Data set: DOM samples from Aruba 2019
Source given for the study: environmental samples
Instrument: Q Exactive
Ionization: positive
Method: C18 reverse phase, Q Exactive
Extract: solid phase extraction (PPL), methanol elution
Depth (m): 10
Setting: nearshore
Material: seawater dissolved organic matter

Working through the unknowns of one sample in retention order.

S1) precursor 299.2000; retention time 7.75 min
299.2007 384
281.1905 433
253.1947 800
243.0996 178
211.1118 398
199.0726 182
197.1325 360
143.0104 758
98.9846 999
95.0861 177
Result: Ion formula C20H27O2+; adduct and structure open.
Peak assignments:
  95.0861: C7H11+
  197.1325: C15H17+
  211.1118: C15H15O+
  253.1947: C19H25+
  281.1905: C20H25O+
  299.2007: C20H27O2+ precursor

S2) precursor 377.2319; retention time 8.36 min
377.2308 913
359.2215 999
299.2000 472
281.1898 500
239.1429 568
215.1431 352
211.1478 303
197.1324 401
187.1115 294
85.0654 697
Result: C22H33O5+; most likely C22H32O5 as [M+H]+. No structure assigned.
Peak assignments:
  85.0654: C5H9O+
  187.1115: C13H15O+
  197.1324: C15H17+
  211.1478: C16H19+
  215.1431: C15H19O+
  281.1898: C20H25O+
  299.2000: C20H27O2+
  359.2215: C22H31O4+
  377.2308: C22H33O5+ precursor

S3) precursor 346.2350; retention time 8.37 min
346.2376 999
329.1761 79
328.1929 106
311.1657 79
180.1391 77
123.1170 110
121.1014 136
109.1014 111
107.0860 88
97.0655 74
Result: C19H33NNaO3+; most likely C19H33NO3 as [M+Na]+. No structure assigned. This ion alone may not settle the call.
Peak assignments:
  97.0655: C6H9O+
  107.0860: C8H11+
  109.1014: C8H13+
  121.1014: C9H13+
  123.1170: C9H15+
  180.1391: C11H18NO+
  346.2376: C19H33NNaO3+ precursor

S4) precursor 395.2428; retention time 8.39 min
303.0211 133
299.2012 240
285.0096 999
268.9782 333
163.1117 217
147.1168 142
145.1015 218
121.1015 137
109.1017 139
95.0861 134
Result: C22H35O6+; most likely C22H34O6 as [M+H]+. No structure assigned.
Peak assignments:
  95.0861: C7H11+
  109.1017: C8H13+
  121.1015: C9H13+
  145.1015: C11H13+
  147.1168: C11H15+
  163.1117: C11H15O+
  299.2012: C20H27O2+

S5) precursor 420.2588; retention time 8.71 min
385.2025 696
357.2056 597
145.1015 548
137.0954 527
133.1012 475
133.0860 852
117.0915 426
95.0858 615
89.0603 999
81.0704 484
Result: Tentative composition C20H38NO8+.
Peak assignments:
  81.0704: C6H9+
  89.0603: C4H9O2+
  95.0858: C7H11+
  117.0915: C6H13O2+
  133.0860: C6H13O3+
  133.1012: C10H13+
  137.0954: C9H13O+
  145.1015: C11H13+

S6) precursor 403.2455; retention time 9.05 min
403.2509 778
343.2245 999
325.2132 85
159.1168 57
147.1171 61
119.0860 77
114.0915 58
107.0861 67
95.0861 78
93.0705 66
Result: Neutral losses: C2H4O2 to 343.2245. Fragments with one fitting formula: 159.1168 C12H15+, 147.1171 C11H15+, 119.0860 C9H11+, 114.0915 C6H12NO+, 107.0861 C8H11+, 95.0861 C7H11+, 93.0705 C7H9+. Formula candidates: C22H36NaO5+ (score 0.08, explains 80%). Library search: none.

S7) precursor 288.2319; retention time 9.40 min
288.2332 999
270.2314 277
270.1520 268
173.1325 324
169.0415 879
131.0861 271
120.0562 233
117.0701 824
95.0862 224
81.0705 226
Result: Tentative composition C19H30NO+.
Peak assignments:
  81.0705: C6H9+
  95.0862: C7H11+
  117.0701: C9H9+
  120.0562: C8H8O+•
  131.0861: C10H11+
  173.1325: C13H17+
  288.2332: C19H30NO+ precursor

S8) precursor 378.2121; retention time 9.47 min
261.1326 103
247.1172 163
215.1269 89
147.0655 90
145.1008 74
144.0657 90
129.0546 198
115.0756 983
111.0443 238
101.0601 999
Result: Tentative composition C17H32NO8+.
Peak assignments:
  101.0601: C5H9O2+
  111.0443: C6H7O2+
  115.0756: C6H11O2+
  129.0546: C6H9O3+
  144.0657: C6H10NO3+
  145.1008: C11H13+
  147.0655: C6H11O4+
  247.1172: C11H19O6+
  261.1326: C12H21O6+
